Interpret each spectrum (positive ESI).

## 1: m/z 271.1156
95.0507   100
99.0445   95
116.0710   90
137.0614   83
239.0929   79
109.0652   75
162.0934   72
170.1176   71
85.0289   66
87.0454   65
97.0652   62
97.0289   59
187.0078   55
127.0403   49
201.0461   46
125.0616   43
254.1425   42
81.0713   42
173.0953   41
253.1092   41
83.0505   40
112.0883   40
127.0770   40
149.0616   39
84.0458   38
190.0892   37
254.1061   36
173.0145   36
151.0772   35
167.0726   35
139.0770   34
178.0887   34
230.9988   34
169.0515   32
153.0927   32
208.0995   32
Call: Low-mass fragments fit 116.0710 C5H10NO2+, 109.0652 C7H9O+, 99.0445 C5H7O2+, 97.0652 C6H9O+, 85.0289 C4H5O2+. No formula scored well. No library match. It comes off at 0.6 min.

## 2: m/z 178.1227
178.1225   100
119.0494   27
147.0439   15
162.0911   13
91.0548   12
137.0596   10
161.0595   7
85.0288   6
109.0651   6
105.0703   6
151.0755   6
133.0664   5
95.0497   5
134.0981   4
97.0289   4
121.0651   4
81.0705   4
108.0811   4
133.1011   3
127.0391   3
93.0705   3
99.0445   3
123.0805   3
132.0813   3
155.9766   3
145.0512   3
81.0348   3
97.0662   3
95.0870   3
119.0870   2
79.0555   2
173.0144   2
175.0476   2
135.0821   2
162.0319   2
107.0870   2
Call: Losses from the precursor: CH3NO to 133.1011, C2H6O to 132.0813, C3H9N to 119.0494. Low-mass fragments fit 133.1011 C10H13+, 132.0813 C9H10N+, 121.0651 C8H9O+, 109.0651 C7H9O+, 108.0811 C7H10N+, 105.0703 C8H9+, 95.0497 C6H7O+, 93.0705 C7H9+, 91.0548 C7H7+, 81.0705 C6H9+. Commonly read as 91.0548 (benzyl or tropylium), though other structures fit. No formula scored well. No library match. It comes off at 0.6 min.

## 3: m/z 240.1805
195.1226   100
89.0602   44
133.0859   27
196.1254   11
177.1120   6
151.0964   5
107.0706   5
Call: [M+NH4]+ of C10H22O5, probably 3,6,9,12-Tetraoxatetradecan-1-ol, CCOCCOCCOCCOCCO. Likely class: Organooxygen compounds. Confidence 0.72. It comes off at 0.6 min.
Candidates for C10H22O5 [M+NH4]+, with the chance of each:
  3,6,9,12-Tetraoxatetradecan-1-ol, CCOCCOCCOCCOCCO: 0.72
  other: 0.28
Fragment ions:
  89.0602: C4H9O2+
  107.0706: C4H11O3+ (piece *OCCOCCO)
  151.0964: C6H15O4+ (piece *OCCOCCOCCO)
  177.1120: C8H17O4+
  195.1226: C8H19O5+

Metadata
Source given for the study: drinking fountain
Mass spectrometer: Q Exactive
Preparation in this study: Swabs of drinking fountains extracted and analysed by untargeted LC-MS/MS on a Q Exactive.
Material: drinking fountain swab
Setting: public drinking fountain
Data set: Wide MS Course Human Habitat Group 5
